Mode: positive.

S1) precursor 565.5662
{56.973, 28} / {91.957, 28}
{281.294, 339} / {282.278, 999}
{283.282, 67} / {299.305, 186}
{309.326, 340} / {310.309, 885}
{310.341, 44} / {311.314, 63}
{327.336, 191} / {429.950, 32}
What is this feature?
[M+H]+ of C36H72N2O2; probably N-[2-(hexadecanoylamino)ethyl]octadecanamide, CCCCCCCCCCCCCCCCCC(=O)NCCNC(=O)CCCCCCCCCCCCCCC or a near isomer. Class: Fatty Acyls. tR 10.1 min.
Peak assignments: m/z 281.294 C18H37N2+; m/z 282.278 C18H36NO+; m/z 299.305 C18H39N2O+; m/z 309.326 C20H41N2+; m/z 310.309 C20H40NO+; m/z 327.336 C20H43N2O+
Candidates for C36H72N2O2 [M+H]+, with the chance of each: N-[2-(hexadecanoylamino)ethyl]octadecanamide, CCCCCCCCCCCCCCCCCC(=O)NCCNC(=O)CCCCCCCCCCCCCCC 0.73; not listed 0.27

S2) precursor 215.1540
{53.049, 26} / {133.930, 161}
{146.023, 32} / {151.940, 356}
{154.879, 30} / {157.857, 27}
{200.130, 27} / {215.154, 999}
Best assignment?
Reads as inorganic or metal-containing ion. This scan alone may not settle the call. tR 9.7 min.

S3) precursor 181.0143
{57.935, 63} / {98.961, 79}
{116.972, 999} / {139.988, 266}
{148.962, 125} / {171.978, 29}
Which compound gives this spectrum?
Reads as inorganic or metal-containing ion. tR 9.8 min.

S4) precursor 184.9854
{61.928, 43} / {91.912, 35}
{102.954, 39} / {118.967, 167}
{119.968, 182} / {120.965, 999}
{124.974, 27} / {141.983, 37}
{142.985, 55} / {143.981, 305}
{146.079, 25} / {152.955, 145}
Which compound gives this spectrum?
Reads as inorganic or metal-containing ion. tR 10.1 min.

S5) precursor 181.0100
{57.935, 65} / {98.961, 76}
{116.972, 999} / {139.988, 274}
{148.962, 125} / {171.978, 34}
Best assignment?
Reads as inorganic or metal-containing ion. tR 9.6 min.

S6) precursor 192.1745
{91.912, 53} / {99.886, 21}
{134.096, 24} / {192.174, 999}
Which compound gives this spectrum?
Ion formula probably C13H22N+. This scan alone may not settle the call. tR 9.6 min.

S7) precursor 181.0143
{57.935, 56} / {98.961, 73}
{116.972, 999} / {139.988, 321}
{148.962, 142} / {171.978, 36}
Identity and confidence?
Reads as inorganic or metal-containing ion. tR 10.3 min.

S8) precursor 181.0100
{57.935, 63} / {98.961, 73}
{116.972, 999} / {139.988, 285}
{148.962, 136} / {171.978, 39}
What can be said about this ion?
Reads as inorganic or metal-containing ion. tR 10.1 min.

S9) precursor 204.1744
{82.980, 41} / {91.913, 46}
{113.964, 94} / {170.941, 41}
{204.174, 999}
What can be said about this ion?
Ion formula C14H22N+; adduct and structure open. This scan alone may not settle the call. tR 10.1 min.

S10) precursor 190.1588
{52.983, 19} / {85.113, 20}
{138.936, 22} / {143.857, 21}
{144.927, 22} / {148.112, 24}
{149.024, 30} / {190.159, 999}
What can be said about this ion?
Ion formula C13H20N+; adduct and structure open. This scan alone may not settle the call. tR 9.6 min.

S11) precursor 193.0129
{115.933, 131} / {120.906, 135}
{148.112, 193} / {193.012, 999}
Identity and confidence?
Ion formula C9H5O5+; adduct and structure open. This scan alone may not settle the call. tR 10.1 min.

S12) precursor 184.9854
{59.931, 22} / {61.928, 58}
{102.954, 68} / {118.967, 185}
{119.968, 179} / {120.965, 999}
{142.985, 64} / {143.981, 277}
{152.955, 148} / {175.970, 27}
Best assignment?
Reads as inorganic or metal-containing ion. tR 9.7 min.

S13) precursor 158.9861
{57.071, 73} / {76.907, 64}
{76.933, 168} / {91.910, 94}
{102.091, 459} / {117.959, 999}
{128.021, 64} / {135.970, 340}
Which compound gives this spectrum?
Reads as inorganic or metal-containing ion. tR 9.6 min.

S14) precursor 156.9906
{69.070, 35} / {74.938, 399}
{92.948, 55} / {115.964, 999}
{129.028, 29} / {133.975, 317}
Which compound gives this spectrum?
Reads as inorganic or metal-containing ion. tR 9.7 min.

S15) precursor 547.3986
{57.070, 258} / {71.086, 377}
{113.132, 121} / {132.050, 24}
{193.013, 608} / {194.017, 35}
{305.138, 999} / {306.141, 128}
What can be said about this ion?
Ion C33H55O6+, likely [M+H]+ of C33H54O6; structure open. Class: Benzene and substituted derivatives. tR 10.1 min.
Peak assignments: m/z 57.070 C4H9+; m/z 71.086 C5H11+; m/z 113.132 C8H17+; m/z 193.013 C9H5O5+; m/z 305.138 C17H21O5+
Candidates for C33H54O6 [M+H]+, with the chance of each: Tris(2-ethylhexyl)trimellitate, CCCCC(CC)COC(=O)c1ccc(C(=O)OCC(CC)CCCC)c(C(=O)OCC(CC)CCCC)c1 0.30; tris(6-methylheptyl) benzene-1,2,4-tricarboxylate, CC(C)CCCCCOC(=O)c1ccc(C(=O)OCCCCCC(C)C)c(C(=O)OCCCCCC(C)C)c1 0.12; trioctyl benzene-1,2,4-tricarboxylate, CCCCCCCCOC(=O)c1ccc(C(=O)OCCCCCCCC)c(C(=O)OCCCCCCCC)c1 0.11; tris(2-ethylhexyl) benzene-1,2,3-tricarboxylate, CCCCC(CC)COC(=O)c1cccc(C(=O)OCC(CC)CCCC)c1C(=O)OCC(CC)CCCC 0.04; tris(6-methylheptyl) benzene-1,2,3-tricarboxylate, CC(C)CCCCCOC(=O)c1cccc(C(=O)OCCCCCC(C)C)c1C(=O)OCCCCCC(C)C 0.04; not listed 0.39

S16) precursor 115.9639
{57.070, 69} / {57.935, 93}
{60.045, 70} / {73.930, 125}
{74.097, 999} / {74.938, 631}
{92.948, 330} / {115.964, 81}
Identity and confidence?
Reads as inorganic or metal-containing ion. tR 9.7 min.

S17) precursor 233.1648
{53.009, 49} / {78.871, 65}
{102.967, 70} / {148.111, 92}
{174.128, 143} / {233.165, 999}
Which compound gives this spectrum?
Ion C14H21N2O+, likely [M+H]+ of C14H20N2O; structure open. tR 9.7 min.
Peak assignments: m/z 148.111 C10H14N+; m/z 174.128 C12H16N+; m/z 233.165 precursor

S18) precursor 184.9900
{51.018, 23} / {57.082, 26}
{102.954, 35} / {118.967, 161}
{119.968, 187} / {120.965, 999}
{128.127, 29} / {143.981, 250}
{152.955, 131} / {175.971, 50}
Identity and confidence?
Reads as inorganic or metal-containing ion. tR 10.3 min.

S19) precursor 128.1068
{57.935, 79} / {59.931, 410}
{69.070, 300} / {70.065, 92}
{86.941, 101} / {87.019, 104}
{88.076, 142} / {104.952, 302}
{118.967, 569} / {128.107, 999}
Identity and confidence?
Ion formula probably C7H14NO+. tR 9.6 min.

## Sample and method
Source: Rattus norvegicus
Instrument: Q Exactive
Setting: site MI
Extract: 50% MeOH
Method: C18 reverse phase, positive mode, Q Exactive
Material: cecum
Data set: CMI - SEED - Cecum Metabolomics
